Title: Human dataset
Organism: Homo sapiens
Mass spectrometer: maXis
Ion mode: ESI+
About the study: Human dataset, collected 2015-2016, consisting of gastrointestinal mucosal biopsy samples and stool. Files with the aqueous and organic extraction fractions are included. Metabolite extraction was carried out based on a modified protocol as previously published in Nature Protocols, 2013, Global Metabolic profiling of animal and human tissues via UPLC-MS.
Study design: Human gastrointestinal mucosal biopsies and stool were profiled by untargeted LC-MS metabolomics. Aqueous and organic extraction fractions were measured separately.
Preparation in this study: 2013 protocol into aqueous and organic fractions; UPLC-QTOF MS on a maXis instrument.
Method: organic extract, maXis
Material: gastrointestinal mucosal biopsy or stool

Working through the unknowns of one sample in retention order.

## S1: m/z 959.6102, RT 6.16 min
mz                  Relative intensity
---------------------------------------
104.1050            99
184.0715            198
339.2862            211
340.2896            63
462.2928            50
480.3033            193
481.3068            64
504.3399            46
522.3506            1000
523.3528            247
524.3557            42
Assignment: Ion formula probably C46H93N2O14P2+. Much of the strong signal is not assigned to this ion.

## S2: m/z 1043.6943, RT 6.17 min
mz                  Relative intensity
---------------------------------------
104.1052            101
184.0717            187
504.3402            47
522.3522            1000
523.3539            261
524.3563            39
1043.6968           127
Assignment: Ion formula C52H105N2O14P2+; adduct and structure open. Much of the strong signal is not assigned to this ion.

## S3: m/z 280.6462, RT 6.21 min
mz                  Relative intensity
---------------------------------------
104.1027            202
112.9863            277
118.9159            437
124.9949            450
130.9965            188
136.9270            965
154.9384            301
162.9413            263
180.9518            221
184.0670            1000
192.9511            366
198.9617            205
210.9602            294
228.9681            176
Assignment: Likely inorganic or metal-containing ion. A better scan would help confirm this. (p = 0.78)

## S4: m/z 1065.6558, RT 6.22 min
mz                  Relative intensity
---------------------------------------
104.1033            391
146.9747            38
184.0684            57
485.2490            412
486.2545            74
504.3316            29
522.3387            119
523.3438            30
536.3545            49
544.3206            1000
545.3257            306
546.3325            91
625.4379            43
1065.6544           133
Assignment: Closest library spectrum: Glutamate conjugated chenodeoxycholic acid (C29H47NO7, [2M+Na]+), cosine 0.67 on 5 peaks; too weak to name it. No confident formula.

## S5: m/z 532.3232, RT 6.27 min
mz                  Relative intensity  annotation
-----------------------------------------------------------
104.1033            367
146.9791            235
179.1719            62
180.9537            71
181.0473            93
184.0681            244
327.2791            276
328.2849            91
389.2957            86
429.2260            80
473.2523            1000                C25H38NaO7+ (C3H9N lost)
474.2565            315
475.2542            134
532.3270            286                 precursor
Assignment: Ion formula probably C28H47NNaO7+. (p = 0.52)

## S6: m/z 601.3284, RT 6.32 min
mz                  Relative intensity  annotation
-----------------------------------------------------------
98.9822             33
155.0083            142                 C3H8O5P+
173.0183            27
261.0346            37
267.2651            24
335.0696            24
341.3020            1000                C21H41O3+
342.3048            200
343.3067            25
Assignment: Probably LPI 18:0, C27H53O12P, as [M+H]+. (p = 0.80)

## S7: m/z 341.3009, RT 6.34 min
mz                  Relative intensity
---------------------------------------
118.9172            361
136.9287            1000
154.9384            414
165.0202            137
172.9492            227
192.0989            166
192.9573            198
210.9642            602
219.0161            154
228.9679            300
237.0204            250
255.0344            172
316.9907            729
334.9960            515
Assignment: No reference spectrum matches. No confident formula.

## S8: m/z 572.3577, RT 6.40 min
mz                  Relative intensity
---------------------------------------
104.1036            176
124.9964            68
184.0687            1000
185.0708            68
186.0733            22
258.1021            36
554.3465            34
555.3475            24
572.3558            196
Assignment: Ion formula probably C33H50NO7+. This spectrum alone may not be enough to confirm it. Much of the strong signal is not assigned to this ion.
